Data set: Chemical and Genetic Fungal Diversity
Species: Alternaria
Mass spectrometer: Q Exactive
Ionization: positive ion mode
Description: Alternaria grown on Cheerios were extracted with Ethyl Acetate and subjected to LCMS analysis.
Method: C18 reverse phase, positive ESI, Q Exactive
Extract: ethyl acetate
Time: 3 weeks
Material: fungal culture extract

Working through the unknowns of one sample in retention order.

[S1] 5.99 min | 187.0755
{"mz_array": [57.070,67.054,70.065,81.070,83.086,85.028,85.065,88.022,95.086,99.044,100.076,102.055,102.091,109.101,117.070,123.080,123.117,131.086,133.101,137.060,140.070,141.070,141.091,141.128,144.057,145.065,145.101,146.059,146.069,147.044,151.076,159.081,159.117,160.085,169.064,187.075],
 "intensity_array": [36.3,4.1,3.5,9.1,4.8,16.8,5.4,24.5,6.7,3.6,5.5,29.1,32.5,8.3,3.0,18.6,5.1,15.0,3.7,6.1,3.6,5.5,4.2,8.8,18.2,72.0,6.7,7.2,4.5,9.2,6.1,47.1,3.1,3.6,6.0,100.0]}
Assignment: Tentative composition C12H11O2+. (p = 0.81).
Fragment ions: m/z 67.054 C5H7+ (loss of C7H4O2); m/z 85.028 C4H5O2+ (loss of C8H6); m/z 99.044 C5H7O2+ (loss of C7H4); m/z 117.070 C9H9+ (loss of C3H2O2); m/z 131.086 C10H11+ (loss of C2O2); m/z 137.060 C8H9O2+ (loss of C4H2); m/z 141.070 C11H9+ (loss of CH2O2); m/z 144.057 C10H8O+•; m/z 145.065 C10H9O+ (loss of C2H2O); m/z 147.044 C9H7O2+ (loss of C3H4); m/z 159.081 C11H11O+ (loss of CO); m/z 169.064 C12H9O+ (loss of H2O); m/z 187.075 C12H11O2+ (precursor)

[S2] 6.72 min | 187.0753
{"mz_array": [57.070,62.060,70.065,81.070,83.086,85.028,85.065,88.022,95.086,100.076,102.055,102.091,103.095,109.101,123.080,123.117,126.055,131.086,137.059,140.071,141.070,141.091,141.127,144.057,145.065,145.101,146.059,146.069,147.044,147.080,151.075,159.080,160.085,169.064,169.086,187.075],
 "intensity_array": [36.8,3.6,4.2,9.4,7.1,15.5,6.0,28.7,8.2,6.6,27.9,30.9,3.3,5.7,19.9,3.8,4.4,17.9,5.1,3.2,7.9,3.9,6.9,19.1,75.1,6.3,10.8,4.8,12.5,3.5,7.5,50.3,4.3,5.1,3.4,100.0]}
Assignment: Tentative composition C12H11O2+. (p = 0.81).
Fragment ions: m/z 85.028 C4H5O2+ (loss of C8H6); m/z 131.086 C10H11+ (loss of C2O2); m/z 137.059 C8H9O2+ (loss of C4H2); m/z 141.070 C11H9+ (loss of CH2O2); m/z 144.057 C10H8O+•; m/z 145.065 C10H9O+ (loss of C2H2O); m/z 147.044 C9H7O2+ (loss of C3H4); m/z 159.080 C11H11O+ (loss of CO); m/z 169.064 C12H9O+ (loss of H2O); m/z 187.075 C12H11O2+ (precursor)

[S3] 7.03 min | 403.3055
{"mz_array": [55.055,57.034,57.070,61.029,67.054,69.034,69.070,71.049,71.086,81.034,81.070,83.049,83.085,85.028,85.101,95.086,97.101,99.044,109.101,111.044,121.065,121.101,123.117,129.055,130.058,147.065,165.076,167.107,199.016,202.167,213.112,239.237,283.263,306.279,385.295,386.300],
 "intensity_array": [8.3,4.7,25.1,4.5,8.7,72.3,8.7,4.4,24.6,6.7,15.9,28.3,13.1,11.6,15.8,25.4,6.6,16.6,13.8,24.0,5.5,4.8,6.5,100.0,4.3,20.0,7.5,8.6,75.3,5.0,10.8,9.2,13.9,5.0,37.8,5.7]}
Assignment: Tentatively Span 40, CCCCCCCCCCCCCCCC(=O)OCC(O)C1OCC(O)C1O or a related isomer (C22H42O6, [M+H]+). (p = 0.64).
Ranked candidates: Span 40, CCCCCCCCCCCCCCCC(=O)OCC(O)C1OCC(O)C1O as [M+H]+ 64%; CCCCCCCCCCCCCCCC(=O)OC(C(O)CO)C(O)C(O)CO as [M+H-H2O]+ 7%; CCCCCCCCCCCCCCCC(=O)OC(CO)C(O)C(O)C(O)CO as [M+H-H2O]+ 6%; 2,3,4,5,6-pentahydroxyhexyl hexadecanoate, CCCCCCCCCCCCCCCC(=O)OCC(O)C(O)C(O)C(O)CO as [M+H-H2O]+ 5%; CCCCCCCCCCCCCCCC(=O)OC(CO)C1OCC(O)C1O as [M+H]+ 4%; not listed 14%
Fragment ions: m/z 55.055 C4H7+; m/z 57.034 C3H5O+; m/z 57.070 C4H9+; m/z 61.029 C2H5O2+; m/z 67.054 C5H7+; m/z 69.034 C4H5O+; m/z 69.070 C5H9+; m/z 71.049 C4H7O+; m/z 71.086 C5H11+; m/z 81.034 C5H5O+; m/z 81.070 C6H9+; m/z 83.049 C5H7O+; m/z 83.085 C6H11+; m/z 85.028 C4H5O2+; m/z 85.101 C6H13+; m/z 95.086 C7H11+; m/z 97.101 C7H13+; m/z 99.044 C5H7O2+; m/z 109.101 C8H13+; m/z 111.044 C6H7O2+; m/z 121.065 C8H9O+; m/z 121.101 C9H13+; m/z 123.117 C9H15+; m/z 129.055 C6H9O3+; m/z 147.065 C6H11O4+; m/z 165.076 C6H13O5+; m/z 167.107 C10H15O2+; m/z 213.112 C11H17O4+ (loss of C11H26O2); m/z 239.237 C16H31O+ (loss of C6H12O5); m/z 283.263 C18H35O2+ (loss of C4H8O4); m/z 385.295 C22H41O5+ (loss of H2O)

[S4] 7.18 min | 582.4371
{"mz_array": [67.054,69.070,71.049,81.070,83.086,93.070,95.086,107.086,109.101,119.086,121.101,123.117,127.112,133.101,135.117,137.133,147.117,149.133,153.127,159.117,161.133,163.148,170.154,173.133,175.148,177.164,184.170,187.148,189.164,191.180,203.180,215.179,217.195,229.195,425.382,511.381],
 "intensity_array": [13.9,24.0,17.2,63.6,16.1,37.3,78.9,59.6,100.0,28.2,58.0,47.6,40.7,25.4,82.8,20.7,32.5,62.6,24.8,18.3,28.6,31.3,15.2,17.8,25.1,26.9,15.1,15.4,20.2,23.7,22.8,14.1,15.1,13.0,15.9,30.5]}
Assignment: Tentative composition C33H60NO7+. (p = 0.78).
Fragment ions: m/z 67.054 C5H7+; m/z 69.070 C5H9+; m/z 71.049 C4H7O+; m/z 81.070 C6H9+; m/z 83.086 C6H11+; m/z 93.070 C7H9+; m/z 95.086 C7H11+; m/z 107.086 C8H11+; m/z 109.101 C8H13+; m/z 119.086 C9H11+; m/z 121.101 C9H13+; m/z 123.117 C9H15+; m/z 127.112 C8H15O+; m/z 133.101 C10H13+; m/z 135.117 C10H15+; m/z 137.133 C10H17+; m/z 147.117 C11H15+; m/z 149.133 C11H17+; m/z 153.127 C10H17O+; m/z 159.117 C12H15+; m/z 161.133 C12H17+; m/z 163.148 C12H19+; m/z 170.154 C10H20NO+; m/z 173.133 C13H17+; m/z 175.148 C13H19+; m/z 177.164 C13H21+; m/z 184.170 C11H22NO+; m/z 187.148 C14H19+; m/z 189.164 C14H21+; m/z 191.180 C14H23+; m/z 203.180 C15H23+; m/z 215.179 C16H23+; m/z 217.195 C16H25+; m/z 229.195 C17H25+

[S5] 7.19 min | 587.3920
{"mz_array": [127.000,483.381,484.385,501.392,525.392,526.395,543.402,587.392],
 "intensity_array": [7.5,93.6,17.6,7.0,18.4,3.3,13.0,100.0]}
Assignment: Tentative composition C33H56NaO7+. (p = 0.65).
Fragment ions: m/z 127.000 C3H4NaO4+; m/z 483.381 C30H52NaO3+ (loss of C3H4O4); m/z 501.392 C30H54NaO4+ (loss of C3H2O3); m/z 525.392 C32H54NaO4+ (loss of CH2O3); m/z 543.402 C32H56NaO5+ (loss of CO2); m/z 587.392 C33H56NaO7+ (precursor)

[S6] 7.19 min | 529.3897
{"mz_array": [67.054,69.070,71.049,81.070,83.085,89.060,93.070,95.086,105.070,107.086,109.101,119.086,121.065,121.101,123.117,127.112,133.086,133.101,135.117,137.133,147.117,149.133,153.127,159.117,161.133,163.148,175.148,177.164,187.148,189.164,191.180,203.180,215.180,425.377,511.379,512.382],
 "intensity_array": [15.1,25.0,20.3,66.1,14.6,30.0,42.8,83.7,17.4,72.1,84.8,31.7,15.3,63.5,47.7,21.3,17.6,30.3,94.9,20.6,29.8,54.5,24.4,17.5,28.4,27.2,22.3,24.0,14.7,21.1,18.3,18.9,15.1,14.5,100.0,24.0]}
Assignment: Losses from the precursor: H2O to 511.379. By mass alone: 163.148 C12H19+, 161.133 C12H17+, 159.117 C12H15+, 153.127 C10H17O+, 149.133 C11H17+, 147.117 C11H15+, 137.133 C10H17+, 135.117 C10H15+, 133.101 C10H13+, 133.086 C6H13O3+, 127.112 C8H15O+, 123.117 C9H15+, 121.101 C9H13+, 121.065 C8H9O+, 119.086 C9H11+, 109.101 C8H13+, 107.086 C8H11+, 105.070 C8H9+, 95.086 C7H11+, 93.070 C7H9+, 89.060 C4H9O2+, 83.085 C6H11+, 81.070 C6H9+, 71.049 C4H7O+, 69.070 C5H9+, 67.054 C5H7+. Often a marker: 133.086 (polyethylene glycol unit), 89.060 (polyethylene glycol unit); isomers are possible.

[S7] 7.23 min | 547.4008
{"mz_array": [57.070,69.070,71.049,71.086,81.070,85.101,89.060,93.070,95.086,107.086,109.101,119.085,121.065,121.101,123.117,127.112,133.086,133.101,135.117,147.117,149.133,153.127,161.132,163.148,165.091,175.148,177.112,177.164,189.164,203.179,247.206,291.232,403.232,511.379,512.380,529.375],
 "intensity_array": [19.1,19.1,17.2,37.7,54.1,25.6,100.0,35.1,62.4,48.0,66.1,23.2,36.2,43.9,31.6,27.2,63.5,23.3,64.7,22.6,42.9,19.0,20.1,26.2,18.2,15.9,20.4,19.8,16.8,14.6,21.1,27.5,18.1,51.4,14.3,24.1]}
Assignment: Losses from the precursor: 2 H2O to 511.379. By mass alone: 163.148 C12H19+, 161.132 C12H17+, 153.127 C10H17O+, 149.133 C11H17+, 147.117 C11H15+, 135.117 C10H15+, 133.101 C10H13+, 133.086 C6H13O3+, 127.112 C8H15O+, 123.117 C9H15+, 121.101 C9H13+, 121.065 C8H9O+, 119.085 C9H11+, 109.101 C8H13+, 107.086 C8H11+, 95.086 C7H11+, 93.070 C7H9+, 89.060 C4H9O2+, 85.101 C6H13+, 81.070 C6H9+, 71.086 C5H11+, 71.049 C4H7O+, 69.070 C5H9+, 57.070 C4H9+. Often a marker: 133.086 (polyethylene glycol unit), 89.060 (polyethylene glycol unit); isomers are possible.

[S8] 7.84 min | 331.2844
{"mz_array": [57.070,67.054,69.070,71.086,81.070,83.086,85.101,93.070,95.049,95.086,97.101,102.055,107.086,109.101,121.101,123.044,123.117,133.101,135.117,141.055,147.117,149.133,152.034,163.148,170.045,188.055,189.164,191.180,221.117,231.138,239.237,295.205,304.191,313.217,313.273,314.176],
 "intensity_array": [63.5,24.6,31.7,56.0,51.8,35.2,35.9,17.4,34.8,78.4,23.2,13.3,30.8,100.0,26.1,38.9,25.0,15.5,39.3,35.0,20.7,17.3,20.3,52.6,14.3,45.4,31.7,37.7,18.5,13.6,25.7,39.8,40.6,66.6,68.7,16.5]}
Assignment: Likely the lipid MG 16:0 (C19H38O4, [M+H]+). (p = 0.88).
Fragment ions: m/z 57.070 C4H9+; m/z 67.054 C5H7+; m/z 69.070 C5H9+; m/z 71.086 C5H11+; m/z 81.070 C6H9+; m/z 83.086 C6H11+; m/z 85.101 C6H13+; m/z 93.070 C7H9+; m/z 95.049 C6H7O+; m/z 95.086 C7H11+; m/z 97.101 C7H13+; m/z 107.086 C8H11+; m/z 109.101 C8H13+; m/z 121.101 C9H13+; m/z 123.117 C9H15+; m/z 133.101 C10H13+ (loss of C9H26O4); m/z 135.117 C10H15+ (loss of C9H24O4); m/z 147.117 C11H15+ (loss of C8H24O4); m/z 149.133 C11H17+ (loss of C8H22O4); m/z 163.148 C12H19+ (loss of C7H20O4); m/z 239.237 C16H31O+ (loss of C3H8O3); m/z 313.273 C19H37O3+ (loss of H2O)
